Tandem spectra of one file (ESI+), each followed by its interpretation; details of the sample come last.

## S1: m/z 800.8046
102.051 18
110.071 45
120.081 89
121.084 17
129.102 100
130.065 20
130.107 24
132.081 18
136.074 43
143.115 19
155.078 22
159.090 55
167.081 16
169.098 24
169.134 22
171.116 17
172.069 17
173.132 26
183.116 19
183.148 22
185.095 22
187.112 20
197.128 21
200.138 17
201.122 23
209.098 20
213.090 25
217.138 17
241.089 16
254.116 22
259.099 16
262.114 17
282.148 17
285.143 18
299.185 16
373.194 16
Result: Small ions: 132.081 C9H10N+, 130.065 C9H8N+, 120.081 C8H10N+. Often a marker: 130.065 (indole methylene), 120.081 (phenylalanine immonium); isomers are possible. Eluted at 404 s.

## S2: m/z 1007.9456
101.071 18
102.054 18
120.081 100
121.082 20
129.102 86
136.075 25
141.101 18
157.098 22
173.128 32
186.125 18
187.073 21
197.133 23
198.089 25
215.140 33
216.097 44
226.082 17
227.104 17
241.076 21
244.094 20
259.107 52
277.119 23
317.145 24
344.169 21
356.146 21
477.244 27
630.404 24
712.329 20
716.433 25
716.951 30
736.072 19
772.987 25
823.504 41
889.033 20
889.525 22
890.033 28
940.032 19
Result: Small ions: 120.081 C8H10N+, 102.054 C4H8NO2+, 101.071 C4H9N2O+. Often a marker: 120.081 (phenylalanine immonium); isomers are possible. Eluted at 404 s.

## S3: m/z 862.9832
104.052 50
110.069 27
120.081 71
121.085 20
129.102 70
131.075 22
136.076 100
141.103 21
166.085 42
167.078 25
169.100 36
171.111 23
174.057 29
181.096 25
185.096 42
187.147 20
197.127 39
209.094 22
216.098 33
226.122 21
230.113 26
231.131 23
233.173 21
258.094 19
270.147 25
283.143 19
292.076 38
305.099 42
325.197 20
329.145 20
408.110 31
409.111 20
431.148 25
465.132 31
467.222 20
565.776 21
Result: Small ions: 141.103 C7H13N2O+, 120.081 C8H10N+. Often a marker: 120.081 (phenylalanine immonium); isomers are possible. Eluted at 332 s.

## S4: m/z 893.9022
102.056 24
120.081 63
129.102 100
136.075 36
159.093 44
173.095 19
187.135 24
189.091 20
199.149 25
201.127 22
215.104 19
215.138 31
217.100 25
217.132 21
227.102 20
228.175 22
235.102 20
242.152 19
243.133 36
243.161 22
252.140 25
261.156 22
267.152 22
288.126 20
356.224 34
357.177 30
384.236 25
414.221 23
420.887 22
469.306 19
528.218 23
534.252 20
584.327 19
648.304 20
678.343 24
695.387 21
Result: Small ions: 120.081 C8H10N+, 102.056 C4H8NO2+. Often a marker: 120.081 (phenylalanine immonium); isomers are possible. Eluted at 391 s.

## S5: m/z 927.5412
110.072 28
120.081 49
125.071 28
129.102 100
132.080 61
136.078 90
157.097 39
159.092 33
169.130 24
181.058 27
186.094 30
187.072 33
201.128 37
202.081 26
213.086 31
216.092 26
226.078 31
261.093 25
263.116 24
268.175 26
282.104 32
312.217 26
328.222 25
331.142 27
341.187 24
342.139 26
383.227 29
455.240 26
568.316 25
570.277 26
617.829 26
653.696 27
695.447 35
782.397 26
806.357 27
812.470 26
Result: Small ions: 132.080 C9H10N+, 120.081 C8H10N+. Often a marker: 120.081 (phenylalanine immonium); isomers are possible. Eluted at 407 s.

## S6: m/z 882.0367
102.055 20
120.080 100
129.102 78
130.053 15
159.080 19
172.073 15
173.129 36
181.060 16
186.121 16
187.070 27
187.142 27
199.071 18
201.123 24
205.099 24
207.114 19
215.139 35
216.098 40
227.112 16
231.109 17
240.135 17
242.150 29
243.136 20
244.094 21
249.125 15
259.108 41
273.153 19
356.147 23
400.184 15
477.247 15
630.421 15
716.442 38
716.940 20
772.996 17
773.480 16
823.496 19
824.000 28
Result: Small ions: 120.080 C8H10N+, 102.055 C4H8NO2+. Often a marker: 120.080 (phenylalanine immonium); isomers are possible. Eluted at 403 s.

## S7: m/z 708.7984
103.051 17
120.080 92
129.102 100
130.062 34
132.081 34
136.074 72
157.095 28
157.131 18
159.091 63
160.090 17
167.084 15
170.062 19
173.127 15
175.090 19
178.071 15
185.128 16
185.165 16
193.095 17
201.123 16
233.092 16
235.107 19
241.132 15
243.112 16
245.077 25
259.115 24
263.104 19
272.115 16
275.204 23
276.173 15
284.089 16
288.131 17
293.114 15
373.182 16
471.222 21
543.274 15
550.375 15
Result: Small ions: 132.081 C9H10N+, 120.080 C8H10N+. Often a marker: 120.080 (phenylalanine immonium); isomers are possible. Eluted at 359 s.

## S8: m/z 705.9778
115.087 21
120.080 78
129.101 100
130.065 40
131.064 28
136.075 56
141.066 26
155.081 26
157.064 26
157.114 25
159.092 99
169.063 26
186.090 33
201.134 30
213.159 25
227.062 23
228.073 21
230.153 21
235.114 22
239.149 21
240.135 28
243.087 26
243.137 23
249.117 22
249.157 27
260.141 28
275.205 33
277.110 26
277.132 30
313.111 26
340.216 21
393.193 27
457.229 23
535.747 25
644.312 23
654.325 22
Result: Small ions: 130.065 C9H8N+, 115.087 C5H11N2O+. Often a marker: 130.065 (indole methylene); isomers are possible. Eluted at 359 s.

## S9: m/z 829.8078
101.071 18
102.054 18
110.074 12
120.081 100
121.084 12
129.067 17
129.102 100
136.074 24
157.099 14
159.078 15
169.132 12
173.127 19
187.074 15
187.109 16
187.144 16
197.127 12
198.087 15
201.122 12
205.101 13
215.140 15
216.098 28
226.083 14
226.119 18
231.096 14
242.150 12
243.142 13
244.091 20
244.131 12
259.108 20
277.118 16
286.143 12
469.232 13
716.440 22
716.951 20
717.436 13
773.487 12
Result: Small ions: 120.081 C8H10N+, 102.054 C4H8NO2+, 101.071 C4H9N2O+. Often a marker: 120.081 (phenylalanine immonium); isomers are possible. Eluted at 406 s.

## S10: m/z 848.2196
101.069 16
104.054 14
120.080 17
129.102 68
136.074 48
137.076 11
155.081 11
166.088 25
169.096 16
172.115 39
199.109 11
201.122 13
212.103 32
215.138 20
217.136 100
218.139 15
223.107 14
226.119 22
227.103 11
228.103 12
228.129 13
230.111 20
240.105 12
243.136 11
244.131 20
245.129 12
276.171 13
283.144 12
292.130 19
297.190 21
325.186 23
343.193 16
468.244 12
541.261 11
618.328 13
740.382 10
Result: Small ions: 120.080 C8H10N+, 101.069 C4H9N2O+. Often a marker: 120.080 (phenylalanine immonium); isomers are possible. Eluted at 320 s.

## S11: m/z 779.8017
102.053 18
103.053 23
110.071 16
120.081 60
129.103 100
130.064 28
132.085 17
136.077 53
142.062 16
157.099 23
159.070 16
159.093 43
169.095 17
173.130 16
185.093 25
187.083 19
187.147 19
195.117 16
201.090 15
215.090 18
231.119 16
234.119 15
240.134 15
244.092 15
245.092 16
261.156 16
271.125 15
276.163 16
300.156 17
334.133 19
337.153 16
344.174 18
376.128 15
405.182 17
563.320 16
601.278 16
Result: Small ions: 129.103 C6H13N2O+, 120.081 C8H10N+, 102.053 C4H8NO2+. Often a marker: 120.081 (phenylalanine immonium); isomers are possible. Eluted at 379 s.

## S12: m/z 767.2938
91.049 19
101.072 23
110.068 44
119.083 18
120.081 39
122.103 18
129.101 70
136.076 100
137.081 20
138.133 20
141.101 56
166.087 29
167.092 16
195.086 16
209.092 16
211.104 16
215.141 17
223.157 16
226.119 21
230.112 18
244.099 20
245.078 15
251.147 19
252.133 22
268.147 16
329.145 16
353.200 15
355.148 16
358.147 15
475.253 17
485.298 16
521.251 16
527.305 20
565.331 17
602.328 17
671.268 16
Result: Small ions: 136.076 C8H10NO+, 120.081 C8H10N+. Often a marker: 136.076 (tyrosine immonium), 120.081 (phenylalanine immonium); isomers are possible. Eluted at 324 s.

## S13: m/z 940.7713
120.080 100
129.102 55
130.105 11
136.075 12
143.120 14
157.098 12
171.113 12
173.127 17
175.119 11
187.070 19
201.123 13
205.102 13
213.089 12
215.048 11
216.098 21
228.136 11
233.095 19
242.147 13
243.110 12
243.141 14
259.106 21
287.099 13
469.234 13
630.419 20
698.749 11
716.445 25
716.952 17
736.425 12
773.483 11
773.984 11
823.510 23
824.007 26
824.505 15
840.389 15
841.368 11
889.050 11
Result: Small ions: 120.080 C8H10N+. Often a marker: 120.080 (phenylalanine immonium); isomers are possible. Eluted at 405 s.

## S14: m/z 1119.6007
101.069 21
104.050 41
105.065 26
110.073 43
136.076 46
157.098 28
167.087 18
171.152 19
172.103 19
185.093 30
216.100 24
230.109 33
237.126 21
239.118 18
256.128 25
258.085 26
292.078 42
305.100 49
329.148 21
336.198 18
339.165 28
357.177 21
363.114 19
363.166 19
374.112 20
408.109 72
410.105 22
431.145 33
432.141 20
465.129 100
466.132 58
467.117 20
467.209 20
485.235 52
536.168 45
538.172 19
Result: Small ions: 105.065 C3H9N2O2+, 104.050 C7H6N+. Eluted at 328 s.

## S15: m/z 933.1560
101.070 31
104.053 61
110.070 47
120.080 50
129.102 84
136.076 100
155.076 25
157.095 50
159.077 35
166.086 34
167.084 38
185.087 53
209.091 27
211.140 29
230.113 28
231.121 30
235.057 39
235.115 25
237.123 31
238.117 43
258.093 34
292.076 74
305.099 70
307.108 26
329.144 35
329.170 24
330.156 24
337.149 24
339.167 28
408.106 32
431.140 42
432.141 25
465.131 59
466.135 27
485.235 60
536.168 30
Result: Small ions: 136.076 C8H10NO+, 101.070 C4H9N2O+. Often a marker: 136.076 (tyrosine immonium); isomers are possible. Eluted at 328 s.

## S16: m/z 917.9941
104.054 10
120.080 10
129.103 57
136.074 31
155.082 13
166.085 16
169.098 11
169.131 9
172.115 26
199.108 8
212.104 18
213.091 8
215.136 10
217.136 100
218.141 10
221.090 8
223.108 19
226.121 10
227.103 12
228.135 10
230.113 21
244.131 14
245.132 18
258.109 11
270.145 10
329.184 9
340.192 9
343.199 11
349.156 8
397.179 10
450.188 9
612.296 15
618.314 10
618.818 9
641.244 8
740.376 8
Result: Small ions: 129.103 C6H13N2O+, 120.080 C8H10N+. Eluted at 318 s.

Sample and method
Mass spectrometer: maXis
Run type: blank
Method: aqueous extract, maXis
Project: Human dataset
